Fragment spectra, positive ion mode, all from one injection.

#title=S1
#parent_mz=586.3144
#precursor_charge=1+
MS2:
103.0386[4],107.0486[2],133.0641[13] C9H9O+,135.0798[100] C9H11O+,173.0951[12] C12H13O+,191.1060[5] C12H15O2+,285.1471[47] C18H21O3+,325.1783[47] C21H25O3+,327.1947[1],419.2197[7] C27H31O4+
457.2348[2],569.2872[42] C36H41O6+
-> [M+NH4]+ of C36H40O6; a weak lead is CC(C)(c1ccc(O)cc1)c1ccc(OCC(O)COc2ccc(C(C)(C)c3ccc(OCC4CO4)cc3)cc2)cc1 or something close to it. Confidence 0.50. Retention 13.7 min.
Possible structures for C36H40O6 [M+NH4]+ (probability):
- CC(C)(c1ccc(O)cc1)c1ccc(OCC(O)COc2ccc(C(C)(C)c3ccc(OCC4CO4)cc3)cc2)cc1 (22%)
- CC1(C)c2ccc(cc2)OCC(O)COc2ccc(cc2)C(C)(C)c2ccc(cc2)OCC(O)COc2ccc1cc2 (22%)
- not listed (56%)

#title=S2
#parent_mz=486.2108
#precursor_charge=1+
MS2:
149.0226[12] C8H5O3+,199.0745[9] C13H11O2+,217.0845[8] C13H13O3+,235.0953[50] C13H15O4+,333.2381[7],349.2321[14],350.2354[5],383.1107[14] C21H19O7+,385.2090[52],386.2116[12]
401.1207[100] C21H21O8+,449.3205[24],450.3247[20],469.1842[12] C26H29O8+
-> Tentative composition C26H32NO8+. This scan alone may not settle the call. Confidence 0.77. Retention 13.7 min.

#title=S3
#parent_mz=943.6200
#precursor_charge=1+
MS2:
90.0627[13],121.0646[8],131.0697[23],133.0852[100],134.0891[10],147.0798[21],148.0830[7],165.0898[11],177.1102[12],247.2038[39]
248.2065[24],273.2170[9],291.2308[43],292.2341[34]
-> Small ions: 133.0852 C6H13O3+, 131.0697 C6H11O3+, 121.0646 C8H9O+. Retention 13.7 min.

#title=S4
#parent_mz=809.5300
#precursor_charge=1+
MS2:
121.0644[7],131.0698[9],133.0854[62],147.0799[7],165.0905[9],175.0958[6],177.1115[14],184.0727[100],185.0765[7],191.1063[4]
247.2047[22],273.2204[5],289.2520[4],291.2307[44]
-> Small ions: 133.0854 C6H13O3+, 131.0698 C6H11O3+, 121.0644 C8H9O+. Retention 13.8 min.

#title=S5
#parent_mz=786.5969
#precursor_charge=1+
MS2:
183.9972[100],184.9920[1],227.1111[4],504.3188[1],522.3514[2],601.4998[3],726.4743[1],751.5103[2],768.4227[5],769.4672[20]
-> Tentative composition C44H85NO8P+. Much of the strong signal is not assigned to this ion. Retention 13.8 min.

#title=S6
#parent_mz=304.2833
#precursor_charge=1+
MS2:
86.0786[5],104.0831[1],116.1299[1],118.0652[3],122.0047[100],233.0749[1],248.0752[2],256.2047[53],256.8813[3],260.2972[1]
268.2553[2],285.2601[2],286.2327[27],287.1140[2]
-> Composition C17H38NO3+; not identified further. This scan alone may not settle the call. Much of the strong signal is not assigned to this ion. Retention 13.9 min.

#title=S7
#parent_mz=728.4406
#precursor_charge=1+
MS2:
91.0540[4],93.0696[12] C7H9+,95.0486[2],103.0539[1],119.0491[2],121.0644[100] C8H9O+,131.0695[2],133.0854[21] C6H13O3+,135.0797[2],147.0799[9] C10H11O+
149.0958[2],165.0904[24] C10H13O2+,177.1104[1],209.1161[2]
-> [M+NH4]+ of C34H62O15; best candidate, uncertain: OCCOCCOCCOCCOCCOCCOCCOCCOCCOCCOCCOCCOCCOCCOc1ccccc1. Class: Phenol ethers. Confidence 0.61. Retention 13.9 min.
Possible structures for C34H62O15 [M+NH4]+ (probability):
- OCCOCCOCCOCCOCCOCCOCCOCCOCCOCCOCCOCCOCCOCCOc1ccccc1 (61%)
- not listed (39%)

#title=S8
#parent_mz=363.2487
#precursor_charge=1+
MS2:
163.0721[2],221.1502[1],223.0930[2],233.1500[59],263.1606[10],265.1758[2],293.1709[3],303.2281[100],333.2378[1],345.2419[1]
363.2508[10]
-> Formula candidates: C20H36NaO4+ (score 0.23, explains 96%); C20H34F3O2+ (score 0.18, explains 96%). Mass differences fit C2H4O2 to 303.2281. Retention 14.0 min.

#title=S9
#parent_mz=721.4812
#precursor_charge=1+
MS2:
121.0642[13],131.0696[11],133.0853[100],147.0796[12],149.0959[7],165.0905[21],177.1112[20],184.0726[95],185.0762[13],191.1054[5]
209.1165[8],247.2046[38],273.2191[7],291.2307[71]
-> Small ions: 149.0959 C10H13O+, 133.0853 C6H13O3+, 131.0696 C6H11O3+, 121.0642 C8H9O+. Retention 14.0 min.

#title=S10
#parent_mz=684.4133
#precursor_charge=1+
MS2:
93.0696[8] C7H9+,117.0906[2],119.0489[2],121.0643[100] C8H9O+,131.0697[5] C6H11O3+,133.0854[55] C6H13O3+,135.0798[3],147.0798[11] C10H11O+,149.0955[4],163.0747[2]
165.0903[54] C10H13O2+,177.1114[10] C8H17O4+,191.1060[3],209.1164[13] C12H17O3+
-> [M+NH4]+ of C32H58O14; best candidate, uncertain: OCCOCCOCCOCCOCCOCCOCCOCCOCCOCCOCCOCCOCCOc1ccccc1. Confidence 0.58. Retention 14.1 min.
Possible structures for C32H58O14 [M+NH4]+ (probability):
- OCCOCCOCCOCCOCCOCCOCCOCCOCCOCCOCCOCCOCCOc1ccccc1 (58%)
- not listed (42%)

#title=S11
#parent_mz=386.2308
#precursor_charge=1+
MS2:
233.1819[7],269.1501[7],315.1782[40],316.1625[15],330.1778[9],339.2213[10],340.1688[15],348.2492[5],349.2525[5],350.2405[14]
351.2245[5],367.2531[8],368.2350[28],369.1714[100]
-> Tentative composition C23H32NO4+. This scan alone may not settle the call. Much of the strong signal is not assigned to this ion. Retention 14.2 min.

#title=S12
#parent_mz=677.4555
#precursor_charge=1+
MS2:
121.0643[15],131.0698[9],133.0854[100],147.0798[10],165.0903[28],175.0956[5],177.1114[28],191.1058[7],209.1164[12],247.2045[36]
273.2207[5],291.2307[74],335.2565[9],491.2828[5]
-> Formula candidates: C34H65N2O11+ (score 0.34, explains 100%); C37H66NaO9+ (score 0.14, explains 94%). Small ions: 133.0854 C6H13O3+, 131.0698 C6H11O3+, 121.0643 C8H9O+. Retention 14.2 min.

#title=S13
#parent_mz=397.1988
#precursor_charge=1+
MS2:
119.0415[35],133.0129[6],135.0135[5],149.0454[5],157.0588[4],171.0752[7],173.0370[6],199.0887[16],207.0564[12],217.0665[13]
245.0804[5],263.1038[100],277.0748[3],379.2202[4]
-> Small ions: 171.0752 C7H11N2O3+, 149.0454 C6H5N4O+. Retention 14.3 min.

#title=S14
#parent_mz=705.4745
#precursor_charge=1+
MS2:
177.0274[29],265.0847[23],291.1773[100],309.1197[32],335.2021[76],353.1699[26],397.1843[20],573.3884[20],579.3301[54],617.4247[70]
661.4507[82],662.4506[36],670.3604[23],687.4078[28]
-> Tentative composition C37H69O12+. This scan alone may not settle the call. Retention 14.3 min.

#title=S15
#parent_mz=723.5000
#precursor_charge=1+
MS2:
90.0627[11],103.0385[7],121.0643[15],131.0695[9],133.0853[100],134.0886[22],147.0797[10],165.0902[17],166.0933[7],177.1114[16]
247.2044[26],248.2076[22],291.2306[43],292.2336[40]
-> Small ions: 133.0853 C6H13O3+, 121.0643 C8H9O+, 103.0385 C4H7O3+. Retention 14.3 min.

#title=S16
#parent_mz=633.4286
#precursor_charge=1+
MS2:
121.0643[45] C8H9O+,131.0694[4] C6H11O3+,133.0853[100] C6H13O3+,135.0794[4] C9H11O+,147.0798[19] C10H11O+,149.0958[6] C10H13O+,163.1107[7] C11H15O+,165.0904[39] C10H13O2+,177.1111[17] C8H17O4+,191.1058[5] C12H15O2+
209.1162[14] C12H17O3+,219.1017[4],247.2045[62] C17H27O+,291.2306[80] C19H31O2+
-> Tentative composition C32H61N2O10+. Confidence 0.57. Retention 14.4 min.
Possible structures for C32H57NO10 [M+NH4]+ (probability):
- CCCCCCCCCc1ccc(OCCOCCOCCOCCOCCOCCOCCOCCOC(N)=O)cc1 (in silico) (18%)
- not listed (82%)

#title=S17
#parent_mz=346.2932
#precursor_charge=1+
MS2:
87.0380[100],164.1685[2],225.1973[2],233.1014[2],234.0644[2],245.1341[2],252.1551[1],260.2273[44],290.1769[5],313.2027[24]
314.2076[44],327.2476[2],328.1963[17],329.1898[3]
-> Tentative composition C19H40NO4+. This scan alone may not settle the call. Much of the strong signal is not assigned to this ion. Retention 14.4 min.

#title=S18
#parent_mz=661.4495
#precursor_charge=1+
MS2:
121.0643[30] C8H9O+,131.0698[9] C6H11O3+,133.0853[100] C6H13O3+,135.0798[5] C9H11O+,147.0797[20] C10H11O+,149.0952[14] C10H13O+,163.1109[8] C11H15O+,165.0903[20] C10H13O2+,177.1112[14] C8H17O4+,193.1214[5] C12H17O2+
209.1163[6] C12H17O3+,247.2045[63] C17H27O+,273.2198[5] C19H29O+,291.2305[66] C19H31O2+
-> [M+H]+ of C35H64O11; a weak lead is CCCCCCCCCc1ccc(OCCOCCOCCOCCOCCOCCOCCOCCOCCOCCO)cc1 or something close to it. Confidence 0.52. Retention 14.4 min.
Possible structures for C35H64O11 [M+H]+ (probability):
- CCCCCCCCCc1ccc(OCCOCCOCCOCCOCCOCCOCCOCCOCCOCCO)cc1 (41%)
- CCCCCCCCCc1ccccc1OCCOCCOCCOCCOCCOCCOCCOCCOCCOCCO (4%)
- not listed (55%)

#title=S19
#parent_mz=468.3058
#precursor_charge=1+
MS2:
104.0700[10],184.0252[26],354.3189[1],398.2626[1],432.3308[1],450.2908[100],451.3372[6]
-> Composition C22H47NO7P+; not identified further. This scan alone may not settle the call. Retention 14.4 min.

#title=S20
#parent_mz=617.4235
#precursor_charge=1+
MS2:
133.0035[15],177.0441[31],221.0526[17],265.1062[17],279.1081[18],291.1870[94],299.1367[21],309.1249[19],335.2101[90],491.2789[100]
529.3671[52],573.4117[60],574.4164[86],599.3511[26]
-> Composition C33H61O10+; not identified further. This scan alone may not settle the call. Much of the strong signal is not assigned to this ion. Retention 14.5 min.

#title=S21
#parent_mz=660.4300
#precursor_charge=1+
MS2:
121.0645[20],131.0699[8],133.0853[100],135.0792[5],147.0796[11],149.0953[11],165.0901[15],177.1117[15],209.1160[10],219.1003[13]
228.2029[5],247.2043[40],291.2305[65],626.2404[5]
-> Formula candidates: C34H62NO11+ (score 0.32, explains 79%). Small ions: 133.0853 C6H13O3+, 131.0699 C6H11O3+, 121.0645 C8H9O+. Retention 14.5 min.

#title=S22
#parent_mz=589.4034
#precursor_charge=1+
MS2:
121.0642[22] C8H9O+,133.0853[100] C6H13O3+,147.0797[11] C10H11O+,165.0903[49] C10H13O2+,177.1113[30] C8H17O4+,209.1159[24] C12H17O3+,247.2045[29] C17H27O+,273.2199[6] C19H29O+,291.2304[71] C19H31O2+,315.1788[7] C16H27O6+
335.2571[13] C21H35O3+,359.2035[6] C18H31O7+,403.2308[33] C20H35O8+,529.3712[18] C29H53O8+
-> Likely formula C30H53NO9 ([M+NH4]+, ion C30H57N2O9+). Confidence 0.80. Retention 14.5 min.
Possible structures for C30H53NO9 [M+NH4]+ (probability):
- CCCCCCCCCc1ccc(OCCOCCOCCOCCOCCOCCOCCOC(N)=O)cc1 (in silico) (11%)
- not listed (89%)

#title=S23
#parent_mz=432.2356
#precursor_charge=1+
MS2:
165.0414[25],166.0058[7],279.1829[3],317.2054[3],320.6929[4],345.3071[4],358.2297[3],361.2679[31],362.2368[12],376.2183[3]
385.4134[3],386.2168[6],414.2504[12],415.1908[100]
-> Tentative composition C24H34NO6+. This scan alone may not settle the call. Much of the strong signal is not assigned to this ion. Retention 14.6 min.

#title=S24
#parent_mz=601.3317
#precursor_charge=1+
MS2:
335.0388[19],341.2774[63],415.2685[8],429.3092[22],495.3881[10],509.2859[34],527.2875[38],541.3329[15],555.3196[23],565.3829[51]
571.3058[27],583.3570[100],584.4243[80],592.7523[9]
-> Composition C27H54O12P+; not identified further. This scan alone may not settle the call. Much of the strong signal is not assigned to this ion. Retention 14.7 min.

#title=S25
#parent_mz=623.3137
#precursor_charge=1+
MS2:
120.9654[2],121.0642[2],176.9915[13] C3H7NaO5P+,195.0019[2],203.0515[15] C6H12NaO6+,265.0072[48] C6H11NaO8P+,283.0177[100] C6H13NaO9P+,341.3031[80] C21H41O3+,357.0539[9] C9H19NaO11P+,381.2952[9] C21H42NaO4+
443.2511[92] C21H41NaO6P+,461.2610[30] C21H43NaO7P+,605.3021[10] C27H51NaO11P+,623.3134[74] precursor
-> Likely the lipid LPI 18:0 (C27H53O12P, [M+Na]+). Confidence 0.74. Retention 14.7 min.

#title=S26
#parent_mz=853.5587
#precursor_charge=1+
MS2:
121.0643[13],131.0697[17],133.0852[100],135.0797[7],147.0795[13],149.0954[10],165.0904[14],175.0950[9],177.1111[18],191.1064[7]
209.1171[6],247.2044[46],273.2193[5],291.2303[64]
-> Small ions: 149.0954 C10H13O+, 131.0697 C6H11O3+, 121.0643 C8H9O+. Retention 14.7 min.

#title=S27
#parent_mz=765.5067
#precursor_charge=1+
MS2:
121.0641[16] C8H9O+,131.0698[12] C6H11O3+,133.0852[100] C6H13O3+,147.0798[14] C10H11O+,149.0957[5] C10H13O+,165.0905[15] C10H13O2+,175.0948[7],177.1112[15] C8H17O4+,191.1067[6] C12H15O2+,209.1168[7] C12H17O3+
211.1318[5] C12H19O3+,247.2045[41] C17H27O+,273.2194[7] C19H29O+,291.2304[63] C19H31O2+
-> Tentative composition C38H73N2O13+. Confidence 0.56. Retention 14.7 min.

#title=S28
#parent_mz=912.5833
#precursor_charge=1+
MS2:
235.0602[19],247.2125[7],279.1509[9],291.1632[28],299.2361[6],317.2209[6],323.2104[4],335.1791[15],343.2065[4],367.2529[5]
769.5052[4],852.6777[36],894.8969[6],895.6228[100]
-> Tentative composition C45H86NO17+. This scan alone may not settle the call. Much of the strong signal is not assigned to this ion. Retention 14.7 min.

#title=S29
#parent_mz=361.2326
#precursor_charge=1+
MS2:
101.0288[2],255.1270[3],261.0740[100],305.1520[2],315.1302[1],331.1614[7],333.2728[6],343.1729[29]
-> Composition C20H34NaO4+; not identified further. This ion alone may not settle the call. Much of the strong signal is not assigned to this ion. Retention 14.7 min.

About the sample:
Source: Homo sapiens
Acquired on: LTQ Orbitrap Velos
Preparation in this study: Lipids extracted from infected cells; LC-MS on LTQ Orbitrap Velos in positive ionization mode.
Treatment: mock infection
Material: cells
Method: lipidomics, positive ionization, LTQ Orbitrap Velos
Time: 24 h post-infection
Strain: 2B4
Dose: MOI 5
Dataset: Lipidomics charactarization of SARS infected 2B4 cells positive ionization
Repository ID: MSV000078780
